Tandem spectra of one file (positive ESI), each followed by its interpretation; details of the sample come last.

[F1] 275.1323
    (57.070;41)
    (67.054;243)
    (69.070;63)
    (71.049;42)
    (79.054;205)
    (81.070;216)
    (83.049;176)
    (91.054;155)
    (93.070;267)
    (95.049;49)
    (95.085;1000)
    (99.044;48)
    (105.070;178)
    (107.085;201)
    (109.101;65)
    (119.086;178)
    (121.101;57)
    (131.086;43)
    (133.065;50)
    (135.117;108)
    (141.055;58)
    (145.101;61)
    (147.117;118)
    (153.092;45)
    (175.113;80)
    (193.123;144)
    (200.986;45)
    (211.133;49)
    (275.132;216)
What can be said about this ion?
Candidate ion formulas, none certain: C13H23O4S+ (score 0.49, explains 93%). Fragments with one fitting formula: 147.117 C11H15+, 145.101 C11H13+, 135.117 C10H15+, 121.101 C9H13+, 119.086 C9H11+, 109.101 C8H13+, 107.085 C8H11+, 105.070 C8H9+, 95.085 C7H11+, 93.070 C7H9+, 91.054 C7H7+, 83.049 C5H7O+, 81.070 C6H9+, 79.054 C6H7+, 69.070 C5H9+, 67.054 C5H7+. Commonly read as 91.054 (benzyl or tropylium), though other structures fit. RT 3.0 min.

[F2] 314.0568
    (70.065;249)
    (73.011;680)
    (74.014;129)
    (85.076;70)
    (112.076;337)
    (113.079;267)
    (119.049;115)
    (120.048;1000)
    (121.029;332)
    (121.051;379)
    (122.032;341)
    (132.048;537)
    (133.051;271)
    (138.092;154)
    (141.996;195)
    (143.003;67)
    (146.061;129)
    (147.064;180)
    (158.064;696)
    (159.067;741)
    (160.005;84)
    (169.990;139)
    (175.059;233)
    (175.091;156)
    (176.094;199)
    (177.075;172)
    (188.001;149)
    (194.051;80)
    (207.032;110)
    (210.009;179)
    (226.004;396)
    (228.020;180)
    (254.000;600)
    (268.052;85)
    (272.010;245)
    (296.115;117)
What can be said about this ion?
Candidate ion formulas, none certain: C10H12N5O5S+ (score 0.25, explains 88%). Losses from the precursor: C3H6 to 272.010. Fragments with one fitting formula: 133.051 C6H5N4+, 112.076 C6H10NO+, 85.076 C4H9N2+, 70.065 C4H8N+. Commonly read as 70.065 (proline immonium), though other structures fit. RT 2.9 min.

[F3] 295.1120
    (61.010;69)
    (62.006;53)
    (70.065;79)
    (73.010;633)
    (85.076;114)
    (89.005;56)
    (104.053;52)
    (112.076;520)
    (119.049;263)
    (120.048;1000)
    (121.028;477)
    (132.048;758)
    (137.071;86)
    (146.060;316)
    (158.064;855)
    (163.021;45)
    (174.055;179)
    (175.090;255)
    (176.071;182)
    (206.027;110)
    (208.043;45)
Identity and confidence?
Ion formula probably C14H19N2O3S+. Confidence 0.58. RT 2.9 min.
Peak assignments: 208.043: C10H10NO2S+; 206.027: C10H8NO2S+; 176.071: C10H10NO2+; 175.090: C7H15N2OS+; 174.055: C10H8NO2+; 163.021: C9H7OS+; 158.064: C7H12NOS+; 146.060: C9H8NO+; 137.071: C7H9N2O+; 132.048: C5H10NOS+; 121.028: C7H5O2+; 120.048: C4H10NOS+; 119.049: C8H7O+; 112.076: C6H10NO+; 104.053: C4H10NS+; 89.005: C3H5OS+; 85.076: C4H9N2+; 73.010: C3H5S+; 70.065: C4H8N+; 62.006: CH4NS+; 61.010: C2H5S+

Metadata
Source: Streptomyces coelicolor
Mass spectrometer: Orbitrap ID-X
Preparation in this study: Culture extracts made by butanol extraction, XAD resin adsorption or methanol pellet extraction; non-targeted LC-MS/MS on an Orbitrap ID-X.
Method: Orbitrap ID-X LC-MS/MS
Extract: ethyl acetate
Project: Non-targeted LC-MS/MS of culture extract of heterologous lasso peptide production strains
